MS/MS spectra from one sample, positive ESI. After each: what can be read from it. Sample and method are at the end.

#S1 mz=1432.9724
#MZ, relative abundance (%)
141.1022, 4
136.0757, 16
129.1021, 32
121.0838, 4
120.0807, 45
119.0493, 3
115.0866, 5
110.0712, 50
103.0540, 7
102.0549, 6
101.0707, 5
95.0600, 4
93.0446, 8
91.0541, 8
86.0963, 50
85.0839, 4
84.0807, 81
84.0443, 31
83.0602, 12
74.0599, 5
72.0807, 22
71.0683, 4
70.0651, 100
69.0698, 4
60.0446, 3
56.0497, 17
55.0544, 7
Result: By mass alone: 129.1021 C6H13N2O+, 120.0807 C8H10N+, 110.0712 C5H8N3+, 86.0963 C5H12N+, 84.0807 C5H10N+, 84.0443 C4H6NO+, 72.0807 C4H10N+, 70.0651 C4H8N+. Possible markers: 120.0807 (phenylalanine immonium), 110.0712 (histidine immonium), 86.0963 (leucine or isoleucine immonium). Formula: undetermined. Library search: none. RT = 5.0 min

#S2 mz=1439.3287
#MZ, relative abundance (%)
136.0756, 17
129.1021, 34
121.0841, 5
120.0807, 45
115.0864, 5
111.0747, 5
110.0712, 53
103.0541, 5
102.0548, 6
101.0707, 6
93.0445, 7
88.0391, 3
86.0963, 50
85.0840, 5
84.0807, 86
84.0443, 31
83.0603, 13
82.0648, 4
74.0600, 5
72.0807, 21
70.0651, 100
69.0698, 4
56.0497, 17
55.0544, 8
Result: By mass alone: 129.1021 C6H13N2O+, 120.0807 C8H10N+, 110.0712 C5H8N3+, 86.0963 C5H12N+, 84.0807 C5H10N+, 84.0443 C4H6NO+, 72.0807 C4H10N+, 70.0651 C4H8N+. Possible markers: 120.0807 (phenylalanine immonium), 110.0712 (histidine immonium), 86.0963 (leucine or isoleucine immonium). Formula: undetermined. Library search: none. RT = 5.0 min

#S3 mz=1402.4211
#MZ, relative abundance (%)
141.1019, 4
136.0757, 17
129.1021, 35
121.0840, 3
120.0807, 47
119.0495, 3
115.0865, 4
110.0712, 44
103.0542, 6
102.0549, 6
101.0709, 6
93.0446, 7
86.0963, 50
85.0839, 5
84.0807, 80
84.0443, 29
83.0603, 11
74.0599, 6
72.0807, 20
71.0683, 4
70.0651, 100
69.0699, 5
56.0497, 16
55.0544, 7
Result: By mass alone: 129.1021 C6H13N2O+, 120.0807 C8H10N+, 110.0712 C5H8N3+, 86.0963 C5H12N+, 84.0807 C5H10N+, 84.0443 C4H6NO+, 72.0807 C4H10N+, 70.0651 C4H8N+. Possible markers: 120.0807 (phenylalanine immonium), 110.0712 (histidine immonium), 86.0963 (leucine or isoleucine immonium). Formula: undetermined. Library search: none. RT = 5.0 min

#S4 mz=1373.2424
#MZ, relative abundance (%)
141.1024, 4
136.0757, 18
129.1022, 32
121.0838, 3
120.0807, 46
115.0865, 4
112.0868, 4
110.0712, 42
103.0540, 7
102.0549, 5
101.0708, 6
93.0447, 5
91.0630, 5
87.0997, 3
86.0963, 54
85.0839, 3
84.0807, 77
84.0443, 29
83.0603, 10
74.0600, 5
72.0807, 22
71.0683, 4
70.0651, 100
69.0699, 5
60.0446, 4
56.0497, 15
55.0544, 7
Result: By mass alone: 129.1022 C6H13N2O+, 120.0807 C8H10N+, 110.0712 C5H8N3+, 86.0963 C5H12N+, 84.0807 C5H10N+, 84.0443 C4H6NO+, 72.0807 C4H10N+, 70.0651 C4H8N+. Possible markers: 120.0807 (phenylalanine immonium), 110.0712 (histidine immonium), 86.0963 (leucine or isoleucine immonium). Formula: undetermined. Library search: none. RT = 5.0 min

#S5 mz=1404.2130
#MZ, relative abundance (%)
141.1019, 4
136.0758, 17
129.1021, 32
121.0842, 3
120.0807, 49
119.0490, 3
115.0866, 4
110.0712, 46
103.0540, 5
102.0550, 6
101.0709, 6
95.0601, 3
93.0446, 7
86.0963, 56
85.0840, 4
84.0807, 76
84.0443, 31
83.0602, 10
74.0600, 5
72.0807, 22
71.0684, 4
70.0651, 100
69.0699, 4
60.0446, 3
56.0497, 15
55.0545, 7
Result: By mass alone: 129.1021 C6H13N2O+, 120.0807 C8H10N+, 110.0712 C5H8N3+, 86.0963 C5H12N+, 84.0807 C5H10N+, 84.0443 C4H6NO+, 72.0807 C4H10N+, 70.0651 C4H8N+. Possible markers: 120.0807 (phenylalanine immonium), 110.0712 (histidine immonium), 86.0963 (leucine or isoleucine immonium). Formula: undetermined. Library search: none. RT = 5.0 min

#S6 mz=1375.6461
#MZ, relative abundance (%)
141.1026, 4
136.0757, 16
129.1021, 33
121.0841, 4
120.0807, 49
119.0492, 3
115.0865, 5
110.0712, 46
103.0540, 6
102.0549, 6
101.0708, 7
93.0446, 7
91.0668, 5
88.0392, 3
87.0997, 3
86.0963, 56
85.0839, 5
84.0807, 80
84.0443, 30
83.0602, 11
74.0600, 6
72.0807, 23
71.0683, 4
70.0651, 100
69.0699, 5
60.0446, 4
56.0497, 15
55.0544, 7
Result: By mass alone: 129.1021 C6H13N2O+, 120.0807 C8H10N+, 110.0712 C5H8N3+, 86.0963 C5H12N+, 84.0807 C5H10N+, 84.0443 C4H6NO+, 72.0807 C4H10N+, 70.0651 C4H8N+. Possible markers: 120.0807 (phenylalanine immonium), 110.0712 (histidine immonium), 86.0963 (leucine or isoleucine immonium). Formula: undetermined. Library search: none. RT = 5.0 min

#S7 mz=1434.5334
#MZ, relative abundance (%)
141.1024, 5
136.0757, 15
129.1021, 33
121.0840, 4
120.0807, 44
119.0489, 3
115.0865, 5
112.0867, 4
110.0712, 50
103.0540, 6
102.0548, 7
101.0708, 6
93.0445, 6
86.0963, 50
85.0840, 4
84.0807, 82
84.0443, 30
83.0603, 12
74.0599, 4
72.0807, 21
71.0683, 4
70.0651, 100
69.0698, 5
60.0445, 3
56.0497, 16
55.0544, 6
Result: By mass alone: 129.1021 C6H13N2O+, 120.0807 C8H10N+, 110.0712 C5H8N3+, 86.0963 C5H12N+, 84.0807 C5H10N+, 84.0443 C4H6NO+, 72.0807 C4H10N+, 70.0651 C4H8N+. Possible markers: 120.0807 (phenylalanine immonium), 110.0712 (histidine immonium), 86.0963 (leucine or isoleucine immonium). Formula: undetermined. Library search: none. RT = 5.0 min

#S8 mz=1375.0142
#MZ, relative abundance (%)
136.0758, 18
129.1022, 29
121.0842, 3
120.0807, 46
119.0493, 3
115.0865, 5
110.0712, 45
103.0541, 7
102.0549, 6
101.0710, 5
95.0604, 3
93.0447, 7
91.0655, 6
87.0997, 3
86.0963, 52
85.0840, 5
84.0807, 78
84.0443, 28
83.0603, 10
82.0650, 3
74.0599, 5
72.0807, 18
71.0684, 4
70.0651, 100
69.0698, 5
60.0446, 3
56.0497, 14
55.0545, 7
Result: By mass alone: 129.1022 C6H13N2O+, 120.0807 C8H10N+, 110.0712 C5H8N3+, 86.0963 C5H12N+, 84.0807 C5H10N+, 84.0443 C4H6NO+, 72.0807 C4H10N+, 70.0651 C4H8N+. Possible markers: 120.0807 (phenylalanine immonium), 110.0712 (histidine immonium), 86.0963 (leucine or isoleucine immonium). Formula: undetermined. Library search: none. RT = 5.0 min

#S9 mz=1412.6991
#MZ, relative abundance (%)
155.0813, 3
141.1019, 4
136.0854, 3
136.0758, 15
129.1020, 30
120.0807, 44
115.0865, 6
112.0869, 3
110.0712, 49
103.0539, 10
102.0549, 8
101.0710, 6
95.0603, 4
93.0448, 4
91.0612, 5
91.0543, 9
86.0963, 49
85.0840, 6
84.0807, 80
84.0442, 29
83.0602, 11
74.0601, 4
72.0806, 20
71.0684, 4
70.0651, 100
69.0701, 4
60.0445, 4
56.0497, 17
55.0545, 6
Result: By mass alone: 129.1020 C6H13N2O+, 120.0807 C8H10N+, 110.0712 C5H8N3+, 86.0963 C5H12N+, 84.0807 C5H10N+, 84.0442 C4H6NO+, 72.0806 C4H10N+, 70.0651 C4H8N+. Possible markers: 120.0807 (phenylalanine immonium), 110.0712 (histidine immonium), 86.0963 (leucine or isoleucine immonium). Formula: undetermined. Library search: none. RT = 5.1 min

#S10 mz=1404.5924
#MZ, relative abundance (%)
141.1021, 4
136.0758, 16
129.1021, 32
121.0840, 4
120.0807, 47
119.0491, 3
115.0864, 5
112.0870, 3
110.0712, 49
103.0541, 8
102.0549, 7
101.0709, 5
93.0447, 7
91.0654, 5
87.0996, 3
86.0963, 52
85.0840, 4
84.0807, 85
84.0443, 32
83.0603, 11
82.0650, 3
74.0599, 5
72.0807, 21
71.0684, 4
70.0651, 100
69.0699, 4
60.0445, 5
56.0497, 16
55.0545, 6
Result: By mass alone: 129.1021 C6H13N2O+, 120.0807 C8H10N+, 110.0712 C5H8N3+, 86.0963 C5H12N+, 84.0807 C5H10N+, 84.0443 C4H6NO+, 72.0807 C4H10N+, 70.0651 C4H8N+. Possible markers: 120.0807 (phenylalanine immonium), 110.0712 (histidine immonium), 86.0963 (leucine or isoleucine immonium). Formula: undetermined. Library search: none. RT = 5.1 min

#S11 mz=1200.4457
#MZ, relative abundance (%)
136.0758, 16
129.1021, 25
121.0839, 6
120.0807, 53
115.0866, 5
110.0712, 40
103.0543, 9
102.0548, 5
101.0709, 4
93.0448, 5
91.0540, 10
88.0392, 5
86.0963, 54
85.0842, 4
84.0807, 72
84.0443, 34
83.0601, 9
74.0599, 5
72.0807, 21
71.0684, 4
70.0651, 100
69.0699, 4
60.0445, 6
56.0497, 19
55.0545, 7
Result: By mass alone: 129.1021 C6H13N2O+, 120.0807 C8H10N+, 110.0712 C5H8N3+, 86.0963 C5H12N+, 84.0807 C5H10N+, 84.0443 C4H6NO+, 72.0807 C4H10N+, 70.0651 C4H8N+. Possible markers: 120.0807 (phenylalanine immonium), 110.0712 (histidine immonium), 86.0963 (leucine or isoleucine immonium). Formula: undetermined. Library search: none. RT = 5.1 min

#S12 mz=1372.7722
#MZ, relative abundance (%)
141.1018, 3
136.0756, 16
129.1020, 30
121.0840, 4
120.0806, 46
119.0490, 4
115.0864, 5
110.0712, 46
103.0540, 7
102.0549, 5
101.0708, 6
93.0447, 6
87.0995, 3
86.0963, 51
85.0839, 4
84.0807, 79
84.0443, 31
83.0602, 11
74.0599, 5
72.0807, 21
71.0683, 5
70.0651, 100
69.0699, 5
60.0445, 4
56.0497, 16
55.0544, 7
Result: By mass alone: 129.1020 C6H13N2O+, 120.0806 C8H10N+, 110.0712 C5H8N3+, 86.0963 C5H12N+, 84.0807 C5H10N+, 84.0443 C4H6NO+, 72.0807 C4H10N+, 70.0651 C4H8N+. Possible markers: 120.0806 (phenylalanine immonium), 110.0712 (histidine immonium), 86.0963 (leucine or isoleucine immonium). Formula: undetermined. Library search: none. RT = 5.1 min

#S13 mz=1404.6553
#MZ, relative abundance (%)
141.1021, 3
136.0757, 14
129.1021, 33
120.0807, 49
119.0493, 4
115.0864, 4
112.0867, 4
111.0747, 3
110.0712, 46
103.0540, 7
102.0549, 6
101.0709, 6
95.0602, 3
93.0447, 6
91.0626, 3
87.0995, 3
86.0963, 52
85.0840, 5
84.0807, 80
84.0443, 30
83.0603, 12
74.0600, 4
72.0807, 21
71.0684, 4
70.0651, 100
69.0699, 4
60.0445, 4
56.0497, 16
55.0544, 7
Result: By mass alone: 129.1021 C6H13N2O+, 120.0807 C8H10N+, 110.0712 C5H8N3+, 86.0963 C5H12N+, 84.0807 C5H10N+, 84.0443 C4H6NO+, 72.0807 C4H10N+, 70.0651 C4H8N+. Possible markers: 120.0807 (phenylalanine immonium), 110.0712 (histidine immonium), 86.0963 (leucine or isoleucine immonium). Formula: undetermined. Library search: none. RT = 5.1 min

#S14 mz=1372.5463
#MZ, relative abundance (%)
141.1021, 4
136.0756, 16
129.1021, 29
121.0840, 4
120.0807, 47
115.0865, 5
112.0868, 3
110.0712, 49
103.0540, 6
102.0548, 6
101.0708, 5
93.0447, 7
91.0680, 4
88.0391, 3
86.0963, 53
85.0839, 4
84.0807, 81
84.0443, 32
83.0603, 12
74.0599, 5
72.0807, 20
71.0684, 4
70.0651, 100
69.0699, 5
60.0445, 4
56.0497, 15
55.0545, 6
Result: By mass alone: 129.1021 C6H13N2O+, 120.0807 C8H10N+, 110.0712 C5H8N3+, 86.0963 C5H12N+, 84.0807 C5H10N+, 84.0443 C4H6NO+, 72.0807 C4H10N+, 70.0651 C4H8N+. Possible markers: 120.0807 (phenylalanine immonium), 110.0712 (histidine immonium), 86.0963 (leucine or isoleucine immonium). Formula: undetermined. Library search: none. RT = 5.1 min

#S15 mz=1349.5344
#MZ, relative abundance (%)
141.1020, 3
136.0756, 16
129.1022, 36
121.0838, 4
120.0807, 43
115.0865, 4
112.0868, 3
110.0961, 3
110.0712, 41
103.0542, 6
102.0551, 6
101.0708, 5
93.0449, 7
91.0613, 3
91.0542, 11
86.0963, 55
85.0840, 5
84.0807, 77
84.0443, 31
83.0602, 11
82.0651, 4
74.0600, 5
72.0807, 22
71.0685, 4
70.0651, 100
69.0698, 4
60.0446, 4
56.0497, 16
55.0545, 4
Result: By mass alone: 129.1022 C6H13N2O+, 120.0807 C8H10N+, 110.0712 C5H8N3+, 86.0963 C5H12N+, 84.0807 C5H10N+, 84.0443 C4H6NO+, 72.0807 C4H10N+, 70.0651 C4H8N+. Possible markers: 120.0807 (phenylalanine immonium), 110.0712 (histidine immonium), 86.0963 (leucine or isoleucine immonium). Formula: undetermined. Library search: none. RT = 5.1 min

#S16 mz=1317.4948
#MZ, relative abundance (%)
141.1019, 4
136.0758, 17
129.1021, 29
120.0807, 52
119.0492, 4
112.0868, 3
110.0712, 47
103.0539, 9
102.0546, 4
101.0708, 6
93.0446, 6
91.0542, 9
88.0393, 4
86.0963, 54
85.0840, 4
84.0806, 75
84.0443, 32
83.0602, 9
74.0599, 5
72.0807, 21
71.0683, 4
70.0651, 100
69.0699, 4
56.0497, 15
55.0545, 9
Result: By mass alone: 129.1021 C6H13N2O+, 120.0807 C8H10N+, 110.0712 C5H8N3+, 86.0963 C5H12N+, 84.0806 C5H10N+, 84.0443 C4H6NO+, 72.0807 C4H10N+, 70.0651 C4H8N+. Possible markers: 120.0807 (phenylalanine immonium), 110.0712 (histidine immonium), 86.0963 (leucine or isoleucine immonium). Formula: undetermined. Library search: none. RT = 5.1 min

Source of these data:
Species: Mus musculus
Acquired on: Q Exactive
Preparation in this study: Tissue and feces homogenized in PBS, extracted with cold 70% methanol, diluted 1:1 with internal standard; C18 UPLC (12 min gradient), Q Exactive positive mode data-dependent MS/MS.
Sample: genotype: wild type; material: blood serum; extract: 70% methanol
Title: BAAT knockout mouse metabolome
Accession: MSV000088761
